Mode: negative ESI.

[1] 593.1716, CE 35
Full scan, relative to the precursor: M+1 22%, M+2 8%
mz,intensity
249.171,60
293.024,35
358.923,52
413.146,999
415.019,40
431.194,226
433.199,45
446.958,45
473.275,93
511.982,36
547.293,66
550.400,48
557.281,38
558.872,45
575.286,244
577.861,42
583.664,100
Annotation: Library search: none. Formula candidates: C24H33O17-, score 0.46. tR 29.0 min.

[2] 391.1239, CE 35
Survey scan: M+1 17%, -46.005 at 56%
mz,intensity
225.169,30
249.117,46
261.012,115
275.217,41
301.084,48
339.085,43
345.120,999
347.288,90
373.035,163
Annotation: Ion formula probably C16H23O11-. tR 29.4 min.
Annotated peaks: 345.120 = C15H21O9-

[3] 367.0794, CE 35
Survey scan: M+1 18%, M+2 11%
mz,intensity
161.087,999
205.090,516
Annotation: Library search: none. Formula candidates: C16H19N2O4S2-, score 0.86. The first would be C16H20N2O4S2 as [M-H]-. tR 29.5 min.

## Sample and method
Listed for the study as a whole: Petroselinum crispum, blank sample
MS platform: LTQ-FT (Thermo Fisher Scientific)
Sample metadata: organism: Petroselinum crispum; treatment: cultivation shelf grown, 15N labeled; cultivar: Paramount; tissue: root
Dataset: LC-MS analysis of parsley
